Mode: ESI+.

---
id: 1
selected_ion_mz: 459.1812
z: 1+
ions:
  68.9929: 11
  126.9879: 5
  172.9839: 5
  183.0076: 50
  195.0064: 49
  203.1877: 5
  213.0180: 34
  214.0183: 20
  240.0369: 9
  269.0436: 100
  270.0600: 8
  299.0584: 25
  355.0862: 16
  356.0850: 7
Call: Likely formula C19H32O11 ([M+Na]+, ion C19H32NaO11+). A better scan would help confirm this. Confidence 0.92. RT = 1.4 min.
Annotated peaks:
- 68.9929: CH2NaO2+
- 126.9879: CH3O7+
Candidates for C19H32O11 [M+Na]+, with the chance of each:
- CC(O)CC(=O)OC(C)CC(=O)OC(C)CC(=O)OC(C)CC(=O)OCC(O)CO: 35%
- none of these: 65%

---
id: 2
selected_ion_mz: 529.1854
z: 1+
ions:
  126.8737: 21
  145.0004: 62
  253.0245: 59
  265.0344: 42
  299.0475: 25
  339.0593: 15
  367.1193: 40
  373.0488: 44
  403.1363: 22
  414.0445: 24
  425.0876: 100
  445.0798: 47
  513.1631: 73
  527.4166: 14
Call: Tentative composition C32H25N4O4+. This ion alone may not settle the call. Confidence 0.59. RT = 1.4 min.
Annotated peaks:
- 403.1363: C22H19N4O4+

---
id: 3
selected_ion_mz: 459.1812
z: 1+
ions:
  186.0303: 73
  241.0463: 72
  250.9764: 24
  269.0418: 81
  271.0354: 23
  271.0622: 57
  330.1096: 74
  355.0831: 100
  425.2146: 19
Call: Composition C19H32NaO11+; not identified further. A better scan would help confirm this. RT = 1.4 min

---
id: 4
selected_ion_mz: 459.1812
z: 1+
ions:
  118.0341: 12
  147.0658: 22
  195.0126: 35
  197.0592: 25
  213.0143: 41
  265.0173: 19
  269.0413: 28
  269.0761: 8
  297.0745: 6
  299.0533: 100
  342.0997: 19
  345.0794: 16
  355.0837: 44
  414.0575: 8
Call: Composition C19H32NaO11+; not identified further. A better scan would help confirm this. RT = 1.4 min

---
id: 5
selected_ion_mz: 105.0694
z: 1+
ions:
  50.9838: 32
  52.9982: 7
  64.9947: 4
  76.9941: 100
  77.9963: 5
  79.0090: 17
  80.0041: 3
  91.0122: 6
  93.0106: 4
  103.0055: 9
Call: Composition C8H9+; not identified further. A better scan would help confirm this. Much of the strong signal is not assigned to this ion. RT = 1.5 min

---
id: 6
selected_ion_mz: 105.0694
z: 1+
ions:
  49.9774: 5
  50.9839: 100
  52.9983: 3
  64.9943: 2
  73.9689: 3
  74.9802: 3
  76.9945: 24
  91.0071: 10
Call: Composition C8H9+; not identified further. A better scan would help confirm this. Much of the strong signal is not assigned to this ion. RT = 1.5 min

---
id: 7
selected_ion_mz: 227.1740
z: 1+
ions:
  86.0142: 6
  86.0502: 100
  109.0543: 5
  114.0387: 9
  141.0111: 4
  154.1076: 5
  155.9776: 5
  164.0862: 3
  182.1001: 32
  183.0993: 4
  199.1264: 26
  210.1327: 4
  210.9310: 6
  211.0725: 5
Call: Tentative composition C12H23N2O2+. A better scan would help confirm this. Much of the strong signal is not assigned to this ion. RT = 1.5 min

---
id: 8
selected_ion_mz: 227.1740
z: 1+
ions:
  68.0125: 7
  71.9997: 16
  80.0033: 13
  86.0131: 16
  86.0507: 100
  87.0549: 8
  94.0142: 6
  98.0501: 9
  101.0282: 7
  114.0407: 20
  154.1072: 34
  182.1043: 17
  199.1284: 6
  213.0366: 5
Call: Tentative composition C12H23N2O2+. A better scan would help confirm this. Much of the strong signal is not assigned to this ion. RT = 1.5 min

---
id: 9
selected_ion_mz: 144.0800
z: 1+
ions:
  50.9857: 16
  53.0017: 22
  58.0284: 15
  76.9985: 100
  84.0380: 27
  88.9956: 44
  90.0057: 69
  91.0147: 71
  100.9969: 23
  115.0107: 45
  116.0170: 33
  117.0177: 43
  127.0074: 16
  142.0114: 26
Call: Tentative composition C10H10N+. A better scan would help confirm this. Much of the strong signal is not assigned to this ion. RT = 1.5 min

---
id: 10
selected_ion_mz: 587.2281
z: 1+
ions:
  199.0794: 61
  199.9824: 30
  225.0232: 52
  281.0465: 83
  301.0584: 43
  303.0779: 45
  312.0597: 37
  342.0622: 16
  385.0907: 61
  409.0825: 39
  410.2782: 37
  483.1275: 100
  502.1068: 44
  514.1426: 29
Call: No formula scored well. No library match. RT = 1.6 min

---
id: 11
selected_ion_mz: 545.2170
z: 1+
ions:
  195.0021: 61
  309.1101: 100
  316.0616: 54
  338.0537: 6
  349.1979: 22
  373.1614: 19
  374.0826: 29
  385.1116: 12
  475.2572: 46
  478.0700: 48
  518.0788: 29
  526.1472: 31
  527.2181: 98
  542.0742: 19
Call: Tentative composition C23H38NaO13+. A better scan would help confirm this. RT = 1.6 min

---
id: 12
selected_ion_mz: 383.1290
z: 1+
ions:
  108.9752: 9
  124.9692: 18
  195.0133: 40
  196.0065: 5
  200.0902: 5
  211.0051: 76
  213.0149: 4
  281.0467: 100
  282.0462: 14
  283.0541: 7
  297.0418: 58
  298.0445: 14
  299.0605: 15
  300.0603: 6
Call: Tentative composition C16H24NaO9+. A better scan would help confirm this. RT = 1.6 min

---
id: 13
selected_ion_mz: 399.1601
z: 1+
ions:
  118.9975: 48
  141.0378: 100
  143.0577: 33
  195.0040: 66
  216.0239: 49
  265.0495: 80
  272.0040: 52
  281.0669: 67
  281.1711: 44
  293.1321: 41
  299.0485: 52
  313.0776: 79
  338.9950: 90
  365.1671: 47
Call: Composition C17H28NaO9+; not identified further. A better scan would help confirm this. RT = 1.6 min

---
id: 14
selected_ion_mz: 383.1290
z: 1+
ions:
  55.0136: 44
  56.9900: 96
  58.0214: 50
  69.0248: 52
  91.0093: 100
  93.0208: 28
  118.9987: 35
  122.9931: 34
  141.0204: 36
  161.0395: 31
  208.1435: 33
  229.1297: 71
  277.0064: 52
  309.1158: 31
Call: Tentative composition C16H24NaO9+. A better scan would help confirm this. Much of the strong signal is not assigned to this ion. RT = 1.7 min

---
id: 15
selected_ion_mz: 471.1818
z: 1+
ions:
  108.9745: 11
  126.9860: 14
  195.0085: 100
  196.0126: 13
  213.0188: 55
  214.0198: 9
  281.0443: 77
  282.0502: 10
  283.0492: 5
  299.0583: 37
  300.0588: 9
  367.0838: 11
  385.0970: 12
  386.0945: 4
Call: Likely CC(O)CC(=O)OC(C)CC(=O)OC(C)CC(=O)OC(C)CC(=O)OC(C)CC(=O)O (C20H32O11, [M+Na]+). A better scan would help confirm this. Confidence 0.73. RT = 1.7 min.
Annotated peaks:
- 126.9860: CH3O7+
- 281.0443: C7H14NaO10+
Candidates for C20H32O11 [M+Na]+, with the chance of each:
- CC(O)CC(=O)OC(C)CC(=O)OC(C)CC(=O)OC(C)CC(=O)OC(C)CC(=O)O: 73%
- none of these: 27%

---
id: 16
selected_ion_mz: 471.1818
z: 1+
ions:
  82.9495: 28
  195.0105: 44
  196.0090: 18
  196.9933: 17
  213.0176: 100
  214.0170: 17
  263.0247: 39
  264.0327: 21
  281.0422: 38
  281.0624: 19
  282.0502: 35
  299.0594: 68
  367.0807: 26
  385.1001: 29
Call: Composition C20H32NaO11+; not identified further. A better scan would help confirm this. Much of the strong signal is not assigned to this ion. RT = 1.7 min

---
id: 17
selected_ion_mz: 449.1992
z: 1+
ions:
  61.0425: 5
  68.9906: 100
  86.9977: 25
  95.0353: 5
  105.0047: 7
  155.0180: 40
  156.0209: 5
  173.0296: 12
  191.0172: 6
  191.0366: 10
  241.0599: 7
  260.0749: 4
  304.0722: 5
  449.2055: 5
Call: Composition C20H33O11+; not identified further. A better scan would help confirm this. Much of the strong signal is not assigned to this ion. RT = 1.7 min

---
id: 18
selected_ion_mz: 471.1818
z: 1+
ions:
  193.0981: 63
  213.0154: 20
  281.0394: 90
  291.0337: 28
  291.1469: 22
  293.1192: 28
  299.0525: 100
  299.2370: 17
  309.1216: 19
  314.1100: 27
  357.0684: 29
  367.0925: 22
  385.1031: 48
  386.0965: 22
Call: Composition C20H32NaO11+; not identified further. A better scan would help confirm this. RT = 1.7 min

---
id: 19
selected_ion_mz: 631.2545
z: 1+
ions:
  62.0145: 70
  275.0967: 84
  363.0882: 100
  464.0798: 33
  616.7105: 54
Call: Likely formula C27H44O15 ([M+Na]+, ion C27H44NaO15+). Likely class: Carboxylic acids and derivatives. A better scan would help confirm this. Confidence 0.92. RT = 1.7 min.
Annotated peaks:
- 275.0967: C8H19O10+
Candidates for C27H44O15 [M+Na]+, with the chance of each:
- CC(O)CC(=O)OC(C)CC(=O)OC(C)CC(=O)OC(C)CC(=O)OC(C)CC(=O)OC(C)CC(=O)OCC(O)CO (in silico): 15%
- CC(O)CC(=O)OC(C)CC(=O)OC(C)CC(=O)OCC(O)COC(=O)CC(C)OC(=O)CC(C)OC(=O)CC(C)O: 4%
- none of these: 81%

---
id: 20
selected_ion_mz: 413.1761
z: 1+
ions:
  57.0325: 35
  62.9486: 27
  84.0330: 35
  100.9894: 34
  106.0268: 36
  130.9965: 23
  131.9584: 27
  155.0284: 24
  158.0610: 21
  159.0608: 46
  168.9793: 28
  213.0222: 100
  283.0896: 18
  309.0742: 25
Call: Composition C18H30NaO9+; not identified further. A better scan would help confirm this. RT = 1.8 min

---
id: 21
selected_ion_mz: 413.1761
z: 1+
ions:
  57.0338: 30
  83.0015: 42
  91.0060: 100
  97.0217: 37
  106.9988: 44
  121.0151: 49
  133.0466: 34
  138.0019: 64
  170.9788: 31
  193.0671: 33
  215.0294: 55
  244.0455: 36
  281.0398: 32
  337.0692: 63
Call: Composition C18H30NaO9+; not identified further. A better scan would help confirm this. Much of the strong signal is not assigned to this ion. RT = 1.8 min

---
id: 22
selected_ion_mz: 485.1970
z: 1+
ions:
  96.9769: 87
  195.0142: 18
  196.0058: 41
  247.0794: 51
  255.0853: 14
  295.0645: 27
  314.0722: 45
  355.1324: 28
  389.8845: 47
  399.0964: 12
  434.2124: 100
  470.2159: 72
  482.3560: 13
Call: Composition C21H34NaO11+; not identified further. A better scan would help confirm this. RT = 1.8 min

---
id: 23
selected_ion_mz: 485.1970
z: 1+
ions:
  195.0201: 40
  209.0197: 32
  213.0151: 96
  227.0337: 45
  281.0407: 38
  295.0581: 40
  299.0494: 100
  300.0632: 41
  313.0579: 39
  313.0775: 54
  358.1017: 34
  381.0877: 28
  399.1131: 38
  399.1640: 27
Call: Composition C21H34NaO11+; not identified further. A better scan would help confirm this. RT = 1.8 min

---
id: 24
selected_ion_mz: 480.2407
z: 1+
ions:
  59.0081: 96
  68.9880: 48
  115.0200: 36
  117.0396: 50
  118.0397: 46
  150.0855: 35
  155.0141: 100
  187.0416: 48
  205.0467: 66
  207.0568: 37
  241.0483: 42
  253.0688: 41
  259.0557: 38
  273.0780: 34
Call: Tentative composition C21H38NO11+. This ion alone may not settle the call. RT = 1.8 min

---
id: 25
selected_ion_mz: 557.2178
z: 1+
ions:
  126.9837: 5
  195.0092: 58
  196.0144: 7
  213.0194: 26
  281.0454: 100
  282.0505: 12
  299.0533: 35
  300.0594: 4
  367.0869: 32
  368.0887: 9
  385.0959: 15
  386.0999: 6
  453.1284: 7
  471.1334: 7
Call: Likely CC(O)CC(=O)OC(C)CC(=O)OC(C)CC(=O)OC(C)CC(=O)OC(C)CC(=O)OC(C)CC(=O)O (C24H38O13, [M+Na]+). Likely class: Carboxylic acids and derivatives. A better scan would help confirm this. Confidence 0.75. RT = 1.8 min.
Annotated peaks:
- 195.0092: C3H8NaO8+
Candidates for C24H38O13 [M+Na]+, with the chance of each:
- CC(O)CC(=O)OC(C)CC(=O)OC(C)CC(=O)OC(C)CC(=O)OC(C)CC(=O)OC(C)CC(=O)O: 75%
- none of these: 25%

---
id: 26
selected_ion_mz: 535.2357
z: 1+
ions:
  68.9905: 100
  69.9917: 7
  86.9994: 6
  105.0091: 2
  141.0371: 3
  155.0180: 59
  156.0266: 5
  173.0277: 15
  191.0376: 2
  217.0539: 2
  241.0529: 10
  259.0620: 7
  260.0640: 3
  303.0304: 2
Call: Composition C24H39O13+; not identified further. A better scan would help confirm this. Much of the strong signal is not assigned to this ion. RT = 1.8 min

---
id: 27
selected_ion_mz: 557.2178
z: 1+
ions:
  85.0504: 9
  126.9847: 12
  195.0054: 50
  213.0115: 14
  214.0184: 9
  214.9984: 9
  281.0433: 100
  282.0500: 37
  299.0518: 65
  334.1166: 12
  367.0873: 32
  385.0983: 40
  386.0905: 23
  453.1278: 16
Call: Likely CC(O)CC(=O)OC(C)CC(=O)OC(C)CC(=O)OC(C)CC(=O)OC(C)CC(=O)OC(C)CC(=O)O (C24H38O13, [M+Na]+). A better scan would help confirm this. Confidence 0.75. RT = 1.9 min.
Annotated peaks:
- 367.0873: C13H19O12+
- 385.0983: C13H21O13+
Candidates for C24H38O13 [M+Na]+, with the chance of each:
- CC(O)CC(=O)OC(C)CC(=O)OC(C)CC(=O)OC(C)CC(=O)OC(C)CC(=O)OC(C)CC(=O)O: 75%
- none of these: 25%

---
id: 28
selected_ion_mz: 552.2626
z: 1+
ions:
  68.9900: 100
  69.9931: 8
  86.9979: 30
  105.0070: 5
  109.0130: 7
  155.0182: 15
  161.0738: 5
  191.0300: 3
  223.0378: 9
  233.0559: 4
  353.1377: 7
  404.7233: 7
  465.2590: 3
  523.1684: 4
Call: Composition C24H42NO13+; not identified further. A better scan would help confirm this. Much of the strong signal is not assigned to this ion. RT = 1.9 min

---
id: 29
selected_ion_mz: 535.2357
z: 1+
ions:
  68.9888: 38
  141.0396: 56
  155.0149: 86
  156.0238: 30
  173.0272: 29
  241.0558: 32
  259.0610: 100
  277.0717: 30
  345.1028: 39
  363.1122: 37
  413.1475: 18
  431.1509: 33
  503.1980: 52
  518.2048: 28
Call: [M+H]+ of C24H38O13; best candidate, uncertain: CC(O)CC(=O)OC(C)CC(=O)OC(C)CC(=O)OC(C)CC(=O)OC(C)CC(=O)OC(C)CC(=O)O. A better scan would help confirm this. Confidence 0.69. RT = 1.9 min.
Annotated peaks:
- 141.0396: C3H9O6+
- 173.0272: C3H9O8+
- 241.0558: C7H13O9+
- 259.0610: C14H11O5+
- 277.0717: C14H13O6+
- 345.1028: C11H21O12+
- 363.1122: C11H23O13+
- 431.1509: C19H27O11+
Candidates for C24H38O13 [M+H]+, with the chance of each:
- CC(O)CC(=O)OC(C)CC(=O)OC(C)CC(=O)OC(C)CC(=O)OC(C)CC(=O)OC(C)CC(=O)O: 69%
- none of these: 31%

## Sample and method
Organism: Antarctic bacteria
Mass spectrometer: Agilent QTOF
Preparation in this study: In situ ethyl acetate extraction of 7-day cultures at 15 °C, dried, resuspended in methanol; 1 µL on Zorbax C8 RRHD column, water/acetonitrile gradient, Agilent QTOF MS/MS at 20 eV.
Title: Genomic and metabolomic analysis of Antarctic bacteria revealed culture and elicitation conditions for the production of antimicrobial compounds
